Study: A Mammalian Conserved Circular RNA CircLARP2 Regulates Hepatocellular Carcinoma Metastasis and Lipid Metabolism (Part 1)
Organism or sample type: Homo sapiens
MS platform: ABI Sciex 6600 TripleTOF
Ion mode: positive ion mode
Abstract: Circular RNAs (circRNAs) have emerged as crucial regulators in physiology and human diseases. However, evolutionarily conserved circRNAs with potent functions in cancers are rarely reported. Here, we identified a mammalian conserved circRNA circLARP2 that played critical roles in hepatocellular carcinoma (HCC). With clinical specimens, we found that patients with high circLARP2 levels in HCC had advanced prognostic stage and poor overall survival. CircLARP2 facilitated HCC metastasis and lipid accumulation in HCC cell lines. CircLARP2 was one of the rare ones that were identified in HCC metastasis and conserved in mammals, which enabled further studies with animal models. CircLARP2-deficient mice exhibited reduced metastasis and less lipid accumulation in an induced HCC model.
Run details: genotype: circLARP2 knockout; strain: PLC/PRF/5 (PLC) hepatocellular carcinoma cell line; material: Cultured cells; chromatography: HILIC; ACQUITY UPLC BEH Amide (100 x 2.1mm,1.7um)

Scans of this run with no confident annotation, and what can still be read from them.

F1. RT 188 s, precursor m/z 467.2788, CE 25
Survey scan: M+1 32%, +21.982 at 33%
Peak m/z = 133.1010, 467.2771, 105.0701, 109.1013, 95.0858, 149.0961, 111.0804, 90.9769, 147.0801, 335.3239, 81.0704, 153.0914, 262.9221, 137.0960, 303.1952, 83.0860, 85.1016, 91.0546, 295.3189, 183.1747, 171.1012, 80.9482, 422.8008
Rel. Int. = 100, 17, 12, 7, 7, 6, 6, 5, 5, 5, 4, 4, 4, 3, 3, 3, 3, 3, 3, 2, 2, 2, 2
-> By mass alone: 149.0961 C10H13O+, 147.0801 C10H11O+, 133.1010 C10H13+, 111.0804 C7H11O+, 109.1013 C8H13+, 105.0701 C8H9+, 95.0858 C7H11+. Formula candidates: C29H39O5+ 0.76. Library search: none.

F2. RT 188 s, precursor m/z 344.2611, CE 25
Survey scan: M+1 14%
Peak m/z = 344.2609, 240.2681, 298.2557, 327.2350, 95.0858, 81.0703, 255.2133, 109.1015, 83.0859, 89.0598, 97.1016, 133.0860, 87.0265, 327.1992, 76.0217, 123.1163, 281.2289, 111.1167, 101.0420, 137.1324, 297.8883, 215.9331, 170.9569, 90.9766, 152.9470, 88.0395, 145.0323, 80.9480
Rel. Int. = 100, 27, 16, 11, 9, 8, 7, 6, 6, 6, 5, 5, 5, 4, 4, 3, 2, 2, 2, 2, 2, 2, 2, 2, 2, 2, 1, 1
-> Mass differences fit NH3 to 327.2350, CH2O2 to 298.2557. Main product ions: 327.2350 C19H35O2S+, 298.2557 C18H36NS+, 240.2681 C16H34N+, 95.0858 C7H11+. Ion C19H38NO2S+, likely [M+H]+ of C19H37NO2S; structure open. Estimated probability 0.90.
Structure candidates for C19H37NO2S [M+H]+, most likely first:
- 0.22 CCCCCCCCCCCCCCCC1NC(C(=O)O)CS1 (in silico)
- 0.78 something else

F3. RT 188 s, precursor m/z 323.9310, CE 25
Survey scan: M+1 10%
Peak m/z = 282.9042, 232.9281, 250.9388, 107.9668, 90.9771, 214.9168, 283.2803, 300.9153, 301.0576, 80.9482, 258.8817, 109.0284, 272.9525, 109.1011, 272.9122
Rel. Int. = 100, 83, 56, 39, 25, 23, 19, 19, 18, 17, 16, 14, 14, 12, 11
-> Likely inorganic or metal-containing ion. Estimated probability 0.80.

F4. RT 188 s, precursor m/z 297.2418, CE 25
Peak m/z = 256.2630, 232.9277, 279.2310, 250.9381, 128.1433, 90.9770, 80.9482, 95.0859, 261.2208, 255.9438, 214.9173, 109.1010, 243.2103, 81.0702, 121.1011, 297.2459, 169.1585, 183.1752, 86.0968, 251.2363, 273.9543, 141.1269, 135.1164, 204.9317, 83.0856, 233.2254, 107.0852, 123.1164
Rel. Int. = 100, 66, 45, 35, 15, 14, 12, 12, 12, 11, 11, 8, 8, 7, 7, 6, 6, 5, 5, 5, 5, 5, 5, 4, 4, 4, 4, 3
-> Mass differences fit H2O to 279.2310. Fragment formulas: 261.2208 C18H29O+, 243.2103 C18H27+, 109.1010 C8H13+, 95.0859 C7H11+. The ion is C18H33O3+. Some main peaks are unassigned, so the spectrum may be mixed. The spectrum may be mixed.

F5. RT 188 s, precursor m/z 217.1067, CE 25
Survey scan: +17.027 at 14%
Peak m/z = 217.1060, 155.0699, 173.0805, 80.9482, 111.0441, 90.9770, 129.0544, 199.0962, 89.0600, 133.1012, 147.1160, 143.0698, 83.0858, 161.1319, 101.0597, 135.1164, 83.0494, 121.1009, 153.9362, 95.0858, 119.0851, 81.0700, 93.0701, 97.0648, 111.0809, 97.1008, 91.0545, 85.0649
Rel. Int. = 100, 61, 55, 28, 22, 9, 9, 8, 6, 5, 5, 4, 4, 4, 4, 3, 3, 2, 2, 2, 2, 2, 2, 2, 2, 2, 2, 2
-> Mass differences fit H2O to 199.0962. Assigned ions: 173.0805 C8H13O4+, 155.0699 C8H11O3+. Ion C10H17O5+, likely [M+H]+ of C10H16O5; structure open. Estimated probability 0.80.
Structure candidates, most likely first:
- 0.29 Lactone G (AA-DEG), O=C1CCCCC(=O)OCCOCCO1 as [M+H]+
- 0.05 bis(2-hydroxyethyl) hexanedioate, O=C(CCCCC(=O)OCCO)OCCO as [M+H-H2O]+
- 0.66 something else

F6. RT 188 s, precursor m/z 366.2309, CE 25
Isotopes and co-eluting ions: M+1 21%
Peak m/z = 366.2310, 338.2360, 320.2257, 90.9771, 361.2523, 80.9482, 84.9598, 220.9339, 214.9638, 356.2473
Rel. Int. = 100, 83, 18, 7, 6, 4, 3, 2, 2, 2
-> Mass differences fit CO to 338.2360, CH2O2 to 320.2257. Formula: undetermined. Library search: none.

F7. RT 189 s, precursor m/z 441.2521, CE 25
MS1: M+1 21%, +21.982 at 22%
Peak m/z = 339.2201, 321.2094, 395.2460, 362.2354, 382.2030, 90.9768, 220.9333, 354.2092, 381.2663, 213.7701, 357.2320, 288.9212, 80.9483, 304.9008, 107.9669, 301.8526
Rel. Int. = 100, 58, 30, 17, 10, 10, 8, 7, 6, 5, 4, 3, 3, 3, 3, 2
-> Formula candidates: C29H33N2O2+ 0.38. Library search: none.

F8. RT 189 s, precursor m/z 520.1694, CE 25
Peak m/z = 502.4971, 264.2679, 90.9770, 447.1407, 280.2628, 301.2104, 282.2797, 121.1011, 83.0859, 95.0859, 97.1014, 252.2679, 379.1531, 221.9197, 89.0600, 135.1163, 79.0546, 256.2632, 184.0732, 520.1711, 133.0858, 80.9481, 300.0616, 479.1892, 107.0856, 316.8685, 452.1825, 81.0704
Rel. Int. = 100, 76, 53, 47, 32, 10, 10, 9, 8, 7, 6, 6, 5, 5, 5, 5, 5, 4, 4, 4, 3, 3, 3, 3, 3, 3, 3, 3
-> By mass alone: 121.1011 C9H13+, 97.1014 C7H13+, 95.0859 C7H11+, 89.0600 C4H9O2+, 83.0859 C6H11+. Formula: undetermined. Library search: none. The spectrum may be mixed.

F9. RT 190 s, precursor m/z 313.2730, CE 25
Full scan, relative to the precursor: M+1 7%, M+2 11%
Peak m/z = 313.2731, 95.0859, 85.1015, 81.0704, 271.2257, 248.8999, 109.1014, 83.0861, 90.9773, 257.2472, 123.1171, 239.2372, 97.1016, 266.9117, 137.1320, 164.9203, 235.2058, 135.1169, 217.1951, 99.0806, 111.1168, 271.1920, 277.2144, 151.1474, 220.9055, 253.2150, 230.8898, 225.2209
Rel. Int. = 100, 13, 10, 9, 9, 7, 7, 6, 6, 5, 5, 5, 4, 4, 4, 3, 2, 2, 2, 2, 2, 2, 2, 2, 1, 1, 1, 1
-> Peaks explained: 257.2472 C16H33O2+, 109.1014 C8H13+, 95.0859 C7H11+, 85.1015 C6H13+, 83.0861 C6H11+, 81.0704 C6H9+. Tentatively the lipid MG 16:0 (C19H38O4, [M+H-H2O]+). Estimated probability 0.70.

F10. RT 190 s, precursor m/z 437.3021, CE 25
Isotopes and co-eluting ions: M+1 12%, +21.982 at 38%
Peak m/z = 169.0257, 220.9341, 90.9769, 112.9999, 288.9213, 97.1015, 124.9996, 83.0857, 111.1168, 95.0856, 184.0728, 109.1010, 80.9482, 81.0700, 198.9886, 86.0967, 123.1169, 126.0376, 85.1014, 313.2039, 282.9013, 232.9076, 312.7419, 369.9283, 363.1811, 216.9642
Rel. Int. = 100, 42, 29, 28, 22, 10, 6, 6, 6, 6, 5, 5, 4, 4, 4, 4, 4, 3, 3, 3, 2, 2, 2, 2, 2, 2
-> By mass alone: 111.1168 C8H15+, 109.1010 C8H13+, 97.1015 C7H13+, 95.0856 C7H11+, 83.0857 C6H11+. Formula: undetermined. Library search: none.

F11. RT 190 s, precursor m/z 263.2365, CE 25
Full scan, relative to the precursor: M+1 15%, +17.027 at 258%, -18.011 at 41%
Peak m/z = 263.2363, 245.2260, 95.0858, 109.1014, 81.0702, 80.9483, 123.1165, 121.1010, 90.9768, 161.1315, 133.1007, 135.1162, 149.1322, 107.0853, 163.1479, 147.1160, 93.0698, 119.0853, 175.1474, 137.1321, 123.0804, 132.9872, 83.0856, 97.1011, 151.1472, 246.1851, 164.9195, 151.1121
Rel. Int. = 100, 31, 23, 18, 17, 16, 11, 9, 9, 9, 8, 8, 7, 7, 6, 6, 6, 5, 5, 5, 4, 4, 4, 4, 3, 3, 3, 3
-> Mass differences fit H2O to 245.2260. Peaks explained: 245.2260 C18H29+, 109.1014 C8H13+, 95.0858 C7H11+. Tentatively the lipid FA 18:2 (C18H32O2, [M+H-H2O]+). Estimated probability 0.68.

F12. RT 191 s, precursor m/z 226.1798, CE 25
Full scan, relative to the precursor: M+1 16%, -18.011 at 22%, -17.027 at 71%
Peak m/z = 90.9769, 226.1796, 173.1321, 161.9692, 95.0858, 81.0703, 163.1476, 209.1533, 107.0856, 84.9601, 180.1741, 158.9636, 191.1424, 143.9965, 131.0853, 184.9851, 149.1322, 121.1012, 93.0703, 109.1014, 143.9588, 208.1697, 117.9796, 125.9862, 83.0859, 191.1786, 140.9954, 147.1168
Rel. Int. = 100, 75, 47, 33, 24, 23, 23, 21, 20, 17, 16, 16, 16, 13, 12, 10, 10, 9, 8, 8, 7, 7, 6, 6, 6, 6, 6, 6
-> Mass differences fit NH3 to 209.1533, H2O + NH3 to 191.1424, CH2O2 to 180.1741. The ion is C13H24NO2+. A better scan would help confirm this. Estimated probability 0.98.

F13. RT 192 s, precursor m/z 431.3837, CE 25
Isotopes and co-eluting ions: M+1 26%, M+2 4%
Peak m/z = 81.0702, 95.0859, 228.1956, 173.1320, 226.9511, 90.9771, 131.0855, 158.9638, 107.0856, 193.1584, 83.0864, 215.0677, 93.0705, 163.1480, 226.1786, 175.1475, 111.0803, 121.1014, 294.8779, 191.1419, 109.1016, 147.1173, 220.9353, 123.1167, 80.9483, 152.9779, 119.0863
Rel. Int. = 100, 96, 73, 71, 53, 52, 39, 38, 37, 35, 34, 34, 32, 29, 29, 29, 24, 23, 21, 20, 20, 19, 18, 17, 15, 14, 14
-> Formula candidates: C24H51N2O4+ 0.66. Under C24H51N2O4+: fragments: 228.1956 C13H26NO2+, 173.1320 C13H17+, 95.0859 C7H11+, 81.0702 C6H9+. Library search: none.

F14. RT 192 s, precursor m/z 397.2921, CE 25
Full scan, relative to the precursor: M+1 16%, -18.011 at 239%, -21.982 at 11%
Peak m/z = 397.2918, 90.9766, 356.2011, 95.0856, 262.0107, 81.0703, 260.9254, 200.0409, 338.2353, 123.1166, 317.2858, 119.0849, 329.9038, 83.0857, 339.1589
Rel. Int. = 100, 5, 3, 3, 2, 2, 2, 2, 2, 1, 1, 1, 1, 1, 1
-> The ion is C21H42NaO5+. This ion alone may not settle the call.

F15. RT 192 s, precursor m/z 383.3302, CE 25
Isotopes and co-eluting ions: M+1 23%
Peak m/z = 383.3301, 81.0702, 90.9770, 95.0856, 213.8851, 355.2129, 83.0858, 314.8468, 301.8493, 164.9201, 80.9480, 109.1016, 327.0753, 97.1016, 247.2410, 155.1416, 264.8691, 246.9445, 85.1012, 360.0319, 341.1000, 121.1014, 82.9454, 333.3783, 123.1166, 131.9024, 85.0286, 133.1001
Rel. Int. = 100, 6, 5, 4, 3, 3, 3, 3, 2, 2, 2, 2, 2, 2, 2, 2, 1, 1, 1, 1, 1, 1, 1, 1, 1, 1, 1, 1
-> Tentative composition C27H43O+. The call may need more than this one scan.

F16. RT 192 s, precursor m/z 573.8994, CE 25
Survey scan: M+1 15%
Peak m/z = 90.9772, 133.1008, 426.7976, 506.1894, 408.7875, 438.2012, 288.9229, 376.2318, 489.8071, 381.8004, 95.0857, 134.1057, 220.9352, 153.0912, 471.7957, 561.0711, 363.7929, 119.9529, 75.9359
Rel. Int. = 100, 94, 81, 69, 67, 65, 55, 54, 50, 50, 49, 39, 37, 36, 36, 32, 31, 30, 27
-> Likely inorganic or metal-containing ion. Estimated probability 0.80.

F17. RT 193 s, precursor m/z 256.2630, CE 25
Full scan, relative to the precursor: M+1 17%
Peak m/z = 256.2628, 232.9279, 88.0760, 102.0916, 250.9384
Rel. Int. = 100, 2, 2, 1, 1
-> Peaks explained: 102.0916 C5H12NO+, 88.0760 C4H10NO+. The ion is C16H34NO+. Estimated probability 1.00.
Structure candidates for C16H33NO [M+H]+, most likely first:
- 0.27 Palmitamide, CCCCCCCCCCCCCCCC(N)=O
- 0.03 N-tetradecylacetamide, CCCCCCCCCCCCCCNC(C)=O
- 0.03 4-Dodecylmorpholine, CCCCCCCCCCCCN1CCOCC1
- 0.67 something else

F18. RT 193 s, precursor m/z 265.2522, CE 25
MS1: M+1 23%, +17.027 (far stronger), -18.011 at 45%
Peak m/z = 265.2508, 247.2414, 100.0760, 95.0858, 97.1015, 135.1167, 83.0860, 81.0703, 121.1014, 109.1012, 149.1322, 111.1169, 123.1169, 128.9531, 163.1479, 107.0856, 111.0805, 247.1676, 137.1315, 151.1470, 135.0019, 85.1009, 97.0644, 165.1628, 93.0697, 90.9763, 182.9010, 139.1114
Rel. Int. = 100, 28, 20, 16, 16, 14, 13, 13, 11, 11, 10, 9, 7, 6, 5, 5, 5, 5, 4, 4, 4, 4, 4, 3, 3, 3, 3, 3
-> Mass differences fit H2O to 247.2414. By mass alone: 149.1322 C11H17+, 135.1167 C10H15+, 121.1014 C9H13+, 109.1012 C8H13+, 97.1015 C7H13+, 95.0858 C7H11+, 83.0860 C6H11+, 81.0703 C6H9+. Formula: undetermined. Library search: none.

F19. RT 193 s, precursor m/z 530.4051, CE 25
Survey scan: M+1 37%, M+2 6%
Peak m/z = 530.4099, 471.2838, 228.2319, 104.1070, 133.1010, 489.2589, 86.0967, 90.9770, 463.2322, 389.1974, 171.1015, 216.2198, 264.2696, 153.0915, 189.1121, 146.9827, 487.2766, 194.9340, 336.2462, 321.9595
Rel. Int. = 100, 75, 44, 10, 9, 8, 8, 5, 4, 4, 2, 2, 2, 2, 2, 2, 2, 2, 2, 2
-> By mass alone: 133.1010 C10H13+, 104.1070 C5H14NO+, 86.0967 C5H12N+. Formula: undetermined. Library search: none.
